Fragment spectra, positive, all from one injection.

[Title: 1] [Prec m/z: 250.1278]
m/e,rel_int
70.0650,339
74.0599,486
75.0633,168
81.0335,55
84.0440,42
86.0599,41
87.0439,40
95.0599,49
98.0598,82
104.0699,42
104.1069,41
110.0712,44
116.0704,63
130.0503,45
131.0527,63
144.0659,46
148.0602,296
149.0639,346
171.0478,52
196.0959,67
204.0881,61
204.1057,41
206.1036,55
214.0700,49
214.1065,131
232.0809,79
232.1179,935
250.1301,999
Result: Mass differences fit H2O to 232.1179, 2 H2O to 214.1065, C6H12O6 to 70.0650. Fragments with one fitting formula: 148.0602 C5H10NO4+, 116.0704 C5H10NO2+, 98.0598 C5H8NO+, 95.0599 C5H7N2+, 81.0335 C5H5O+, 74.0599 C3H8NO+, 70.0650 C4H8N+. No confident formula. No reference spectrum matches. RT 2.1 min.

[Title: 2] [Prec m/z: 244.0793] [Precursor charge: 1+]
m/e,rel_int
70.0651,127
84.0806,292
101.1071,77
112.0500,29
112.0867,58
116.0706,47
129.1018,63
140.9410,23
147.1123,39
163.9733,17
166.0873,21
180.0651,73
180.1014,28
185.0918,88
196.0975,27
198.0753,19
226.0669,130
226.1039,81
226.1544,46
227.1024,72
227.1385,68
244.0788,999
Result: Tentative composition C8H15NNaO6+. Another ion of the same compound would help confirm this. RT 2.0 min.

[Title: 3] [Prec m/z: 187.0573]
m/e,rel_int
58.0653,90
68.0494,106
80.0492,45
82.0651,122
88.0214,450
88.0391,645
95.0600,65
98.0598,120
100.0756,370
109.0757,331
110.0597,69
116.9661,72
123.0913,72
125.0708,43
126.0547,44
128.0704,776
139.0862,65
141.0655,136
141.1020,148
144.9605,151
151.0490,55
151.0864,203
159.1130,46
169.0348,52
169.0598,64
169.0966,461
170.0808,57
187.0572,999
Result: Fragments with one fitting formula: 141.0655 C6H9N2O2+, 110.0597 C6H8NO+, 95.0600 C5H7N2+, 82.0651 C5H8N+, 80.0492 C5H6N+, 68.0494 C4H6N+. No confident formula. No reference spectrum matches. RT 2.2 min.

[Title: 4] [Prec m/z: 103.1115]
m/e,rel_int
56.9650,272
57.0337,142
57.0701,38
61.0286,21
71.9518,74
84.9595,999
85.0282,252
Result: C6H15O+; most likely C6H14O as [M+H]+. No structure assigned. Much of the strong signal is not assigned to this ion. RT 2.1 min.

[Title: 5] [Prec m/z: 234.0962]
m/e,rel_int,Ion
56.9058,40,
60.0445,79,C2H6NO+ (loss of C7H10O5)
70.0651,69,C4H8N+ (loss of C5H8O6)
88.0212,50,
90.0549,45,C3H8NO2+ (loss of C6H8O4)
98.0597,75,C5H8NO+ (loss of C4H8O5)
116.0713,55,C5H10NO2+ (loss of C4H6O4)
128.0703,60,C6H10NO2+ (loss of C3H6O4)
130.0499,44,C5H8NO3+ (loss of C4H8O3)
132.0651,65,C5H10NO3+ (loss of C4H6O3)
144.0652,176,C6H10NO3+ (loss of C3H6O3)
152.0705,64,C8H10NO2+ (loss of CH6O4)
156.0656,70,C7H10NO3+ (loss of C2H6O3)
170.0810,119,C8H12NO3+ (loss of CH2O2 + H2O)
180.0651,47,C9H10NO3+ (loss of 3 H2O)
186.0732,60,
188.0909,344,C8H14NO4+ (loss of CH2O2)
188.1278,142,
188.8489,64,
192.0865,101,C7H14NO5+ (loss of C2H2O)
198.0762,159,C9H12NO4+ (loss of 2 H2O)
198.1131,108,
216.0865,751,C9H14NO5+ (loss of H2O)
216.1221,598,
234.0968,999,C9H16NO6+ precursor
Result: [M+H-H2O]+ of C9H17NO7; a weak lead is CC(NC(C=O)C(O)C(O)C(O)CO)C(=O)O or something close to it. RT 2.0 min.
Chance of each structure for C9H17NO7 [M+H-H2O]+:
  CC(NC(C=O)C(O)C(O)C(O)CO)C(=O)O, p=34%
  none of these, p=66%

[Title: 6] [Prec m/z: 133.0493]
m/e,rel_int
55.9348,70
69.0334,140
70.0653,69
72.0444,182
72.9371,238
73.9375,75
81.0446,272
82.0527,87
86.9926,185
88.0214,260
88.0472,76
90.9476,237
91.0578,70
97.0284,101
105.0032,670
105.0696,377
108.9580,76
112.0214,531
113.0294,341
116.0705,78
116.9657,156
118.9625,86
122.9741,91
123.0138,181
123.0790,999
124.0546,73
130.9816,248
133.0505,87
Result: C5H9O4+; most likely C5H8O4 as [M+H]+. No structure assigned. Much of the strong signal is not assigned to this ion. RT 2.1 min.

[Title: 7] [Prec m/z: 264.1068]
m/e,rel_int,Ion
69.0335,100,C4H5O+ (loss of C6H13NO6)
84.0805,96,C5H10N+ (loss of C5H8O7)
97.0282,120,C5H5O2+ (loss of C5H13NO5)
98.0600,83,C5H8NO+ (loss of C5H10O6)
99.0439,523,C5H7O2+ (loss of C5H11NO5)
102.0546,146,C4H8NO2+ (loss of C6H10O5)
116.0703,118,C5H10NO2+ (loss of C5H8O5)
120.0655,109,C4H10NO3+ (loss of C6H8O4)
130.0495,153,C5H8NO3+ (loss of C5H10O4)
132.0655,244,C5H10NO3+ (loss of C5H8O4)
132.1019,151,C6H14NO2+ (loss of C4H4O5)
133.1050,136,
144.0652,357,C6H10NO3+ (loss of C4H8O4)
148.0601,270,C5H10NO4+ (loss of C5H8O3)
156.0652,126,C7H10NO3+ (loss of C3H8O4)
161.0915,124,
174.0757,82,C7H12NO4+ (loss of C3H6O3)
186.0757,239,C8H12NO4+ (loss of C2H6O3)
189.0867,142,
198.0758,142,C9H12NO4+ (loss of CH6O3)
200.0915,117,C9H14NO4+ (loss of CH2O2 + H2O)
202.0704,171,C8H12NO5+ (loss of C2H6O2)
216.0867,87,C9H14NO5+ (loss of CH4O2)
218.1027,202,C9H16NO5+ (loss of CH2O2)
220.0810,490,C8H14NO6+ (loss of C2H4O)
228.0864,156,C10H14NO5+ (loss of 2 H2O)
246.0963,713,C10H16NO6+ (loss of H2O)
264.1072,999,C10H18NO7+ precursor
Result: C10H18NO7+; most likely C10H19NO8 as [M+H-H2O]+. No structure assigned. This scan alone may not settle the call. RT 1.9 min.
Chance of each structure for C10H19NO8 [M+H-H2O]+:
  CC(O)C(NCC1(O)OCC(O)C(O)C1O)C(=O)O, p=11%
  CC(O)C(NCC(=O)C(O)C(O)C(O)CO)C(=O)O, p=4%
  CC(O)C(NC(C=O)C(O)C(O)C(O)CO)C(=O)O (in silico), p=3%
  none of these, p=82%

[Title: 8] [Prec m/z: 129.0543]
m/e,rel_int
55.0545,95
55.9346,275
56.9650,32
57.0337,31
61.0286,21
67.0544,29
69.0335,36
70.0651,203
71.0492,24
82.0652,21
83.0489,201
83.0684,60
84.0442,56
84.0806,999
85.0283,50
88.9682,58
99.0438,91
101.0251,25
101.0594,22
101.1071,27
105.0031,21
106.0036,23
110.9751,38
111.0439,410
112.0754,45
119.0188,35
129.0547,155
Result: Mass differences fit H2O to 111.0439, CH2O2 to 83.0489. Fragments with one fitting formula: 111.0439 C6H7O2+, 99.0438 C5H7O2+, 84.0442 C4H6NO+, 83.0489 C5H7O+, 55.0545 C4H7+. No confident formula. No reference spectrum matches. RT 2.1 min.

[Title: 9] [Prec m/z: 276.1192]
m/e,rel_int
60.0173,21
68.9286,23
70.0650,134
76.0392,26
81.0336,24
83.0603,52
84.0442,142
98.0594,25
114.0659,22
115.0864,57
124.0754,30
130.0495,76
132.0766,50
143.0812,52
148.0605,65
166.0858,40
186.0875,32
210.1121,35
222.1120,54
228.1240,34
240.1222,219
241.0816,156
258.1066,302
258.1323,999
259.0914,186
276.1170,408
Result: Tentative composition C10H18N3O6+. This scan alone may not settle the call. RT 2.1 min.

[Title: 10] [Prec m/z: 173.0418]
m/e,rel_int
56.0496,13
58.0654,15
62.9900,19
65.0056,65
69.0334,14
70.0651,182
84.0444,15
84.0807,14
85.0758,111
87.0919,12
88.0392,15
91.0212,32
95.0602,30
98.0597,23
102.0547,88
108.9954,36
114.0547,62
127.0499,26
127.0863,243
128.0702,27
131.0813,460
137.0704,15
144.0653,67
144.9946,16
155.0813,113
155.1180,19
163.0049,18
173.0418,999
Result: Fragments with one fitting formula: 127.0499 C5H7N2O2+. No confident formula. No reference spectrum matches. RT 1.9 min.

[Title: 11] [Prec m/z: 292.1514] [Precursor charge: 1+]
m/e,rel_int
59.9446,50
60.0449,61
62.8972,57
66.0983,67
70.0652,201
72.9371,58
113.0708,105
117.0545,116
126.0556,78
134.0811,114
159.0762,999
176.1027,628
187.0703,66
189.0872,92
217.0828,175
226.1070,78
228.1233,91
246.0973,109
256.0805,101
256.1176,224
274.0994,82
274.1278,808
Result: Fragments with one fitting formula: 159.0762 C6H11N2O3+, 134.0811 C5H12NO3+, 117.0545 C5H9O3+, 113.0708 C5H9N2O+, 70.0652 C4H8N+, 60.0449 C2H6NO+. No confident formula. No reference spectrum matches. RT 2.1 min.

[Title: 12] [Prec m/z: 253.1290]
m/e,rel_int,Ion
70.0649,25,
92.0798,27,
110.0711,937,C5H8N3+ (loss of C6H9NO3)
116.0703,135,C5H10NO2+ (loss of C6H7N3O)
138.0664,92,C6H8N3O+ (loss of C5H9NO2)
156.0765,200,C6H10N3O2+ (loss of C5H7NO)
166.0603,20,
208.9845,26,
235.0937,23,
235.1183,999,C11H15N4O2+ (loss of H2O)
235.1423,37,
253.1301,261,C11H17N4O3+ precursor
Result: [M+H]+ of C11H16N4O3; a weak lead is Histidylproline, NC(Cc1c[nH]cn1)C(=O)N1CCCC1C(=O)O or something close to it. RT 2.1 min.
Chance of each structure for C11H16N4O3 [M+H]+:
  Histidylproline, NC(Cc1c[nH]cn1)C(=O)N1CCCC1C(=O)O, p=54%
  Pro-His, O=C(O)C(Cc1cnc[nH]1)NC(=O)C1CCCN1, p=3%
  none of these, p=43%

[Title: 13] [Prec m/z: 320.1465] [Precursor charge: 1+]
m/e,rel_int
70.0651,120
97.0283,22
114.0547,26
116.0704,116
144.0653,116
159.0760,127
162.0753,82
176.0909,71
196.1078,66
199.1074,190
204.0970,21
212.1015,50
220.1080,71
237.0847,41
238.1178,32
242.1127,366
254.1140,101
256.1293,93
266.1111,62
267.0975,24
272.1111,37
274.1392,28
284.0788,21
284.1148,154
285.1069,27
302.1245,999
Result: Fragments with one fitting formula: 159.0760 C6H11N2O3+, 144.0653 C6H10NO3+, 116.0704 C5H10NO2+, 70.0651 C4H8N+. No confident formula. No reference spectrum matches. RT 1.9 min.

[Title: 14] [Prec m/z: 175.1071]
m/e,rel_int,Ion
56.0496,30,
68.0495,93,C4H6N+ (loss of C3H9NO3)
83.0602,141,C4H7N2+ (loss of C3H8O3)
84.0442,461,C4H6NO+ (loss of C3H9NO2)
84.0806,87,C5H10N+ (loss of C2H5NO3)
85.0281,22,
102.0548,119,C4H8NO2+ (loss of C3H7NO)
111.0551,377,C5H7N2O+ (loss of C2H8O2)
112.0393,38,
112.0754,32,
114.0548,57,C5H8NO2+ (loss of C2H7NO)
115.0864,35,
129.0656,558,C5H9N2O2+ (loss of C2H6O)
129.1020,40,C6H13N2O+ (loss of CH2O2)
130.0496,613,C5H8NO3+ (loss of C2H7N)
130.0861,55,C6H12NO2+ (loss of CH3NO)
139.0500,75,
140.0338,24,
148.0598,35,
157.0605,999,
158.0451,25,
175.1052,86,
Result: C7H15N2O3+; most likely C7H14N2O3 as [M+H]+. No structure assigned. RT 1.9 min.
Chance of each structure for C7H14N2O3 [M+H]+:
  Theanine, CCNC(=O)CCC(N)C(=O)O, p=7%
  N-Alpha-Acetyl-Ornithine, CC(=O)NC(CCCN)C(=O)O, p=4%
  none of these, p=89%

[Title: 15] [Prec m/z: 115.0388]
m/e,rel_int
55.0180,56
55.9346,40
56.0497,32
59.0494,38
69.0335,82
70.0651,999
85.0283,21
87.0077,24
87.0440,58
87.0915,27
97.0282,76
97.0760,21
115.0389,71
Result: Fragments with one fitting formula: 97.0282 C5H5O2+, 87.0440 C4H7O2+, 69.0335 C4H5O+, 55.0180 C3H3O+. No confident formula. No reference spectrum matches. RT 1.9 min.

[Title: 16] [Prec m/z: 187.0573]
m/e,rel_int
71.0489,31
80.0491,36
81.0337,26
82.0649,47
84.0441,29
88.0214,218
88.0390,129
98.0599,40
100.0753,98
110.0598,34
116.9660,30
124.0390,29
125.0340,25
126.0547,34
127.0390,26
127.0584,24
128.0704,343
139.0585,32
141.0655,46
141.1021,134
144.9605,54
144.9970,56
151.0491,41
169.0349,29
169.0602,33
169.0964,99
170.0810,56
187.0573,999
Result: Tentative composition C6H12NaO5+. Another ion of the same compound would help confirm this. RT 2.0 min.

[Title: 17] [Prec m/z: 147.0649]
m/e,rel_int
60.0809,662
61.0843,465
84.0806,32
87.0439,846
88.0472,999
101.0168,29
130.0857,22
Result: C6H11O4+; most likely C6H10O4 as [M+H]+. No structure assigned. RT 1.9 min.

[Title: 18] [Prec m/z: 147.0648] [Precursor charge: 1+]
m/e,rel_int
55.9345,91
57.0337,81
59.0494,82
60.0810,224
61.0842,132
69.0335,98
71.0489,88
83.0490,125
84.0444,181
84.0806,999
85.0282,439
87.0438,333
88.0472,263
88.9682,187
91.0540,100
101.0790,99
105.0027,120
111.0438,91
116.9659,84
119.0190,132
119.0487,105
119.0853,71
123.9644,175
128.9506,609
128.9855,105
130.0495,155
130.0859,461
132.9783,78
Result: Mass differences fit C2H4O2 to 87.0438, CH2O2 + H2O to 83.0490. Fragments with one fitting formula: 87.0438 C4H7O2+, 85.0282 C4H5O2+, 84.0806 C5H10N+, 84.0444 C4H6NO+, 83.0490 C5H7O+, 71.0489 C4H7O+, 69.0335 C4H5O+, 59.0494 C3H7O+, 57.0337 C3H5O+. No confident formula. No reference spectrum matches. RT 2.0 min.

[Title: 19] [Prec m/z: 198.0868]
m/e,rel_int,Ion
55.9347,17,
71.0683,18,
87.0440,25,
112.0503,872,C4H6N3O+ (loss of C4H6O2)
138.0663,53,C6H8N3O+ (loss of C2H4O2)
140.0340,86,C6H6NO3+ (loss of C2H6N2)
152.0587,37,
152.0701,172,
180.0638,51,
180.0767,139,C8H10N3O2+ (loss of H2O)
181.1066,30,
198.0870,999,C8H12N3O3+ precursor
Result: [M+H]+ of C8H11N3O3; best candidate, uncertain: N-Acetylhistidine, CC(=O)NC(Cc1cnc[nH]1)C(=O)O. RT 2.0 min.
Chance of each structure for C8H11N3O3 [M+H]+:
  N-Acetylhistidine, CC(=O)NC(Cc1cnc[nH]1)C(=O)O, p=50%
  none of these, p=50%

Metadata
Organism: Homo sapiens
Treatment: vegan diet
Extract: wet
Material: stool
Method: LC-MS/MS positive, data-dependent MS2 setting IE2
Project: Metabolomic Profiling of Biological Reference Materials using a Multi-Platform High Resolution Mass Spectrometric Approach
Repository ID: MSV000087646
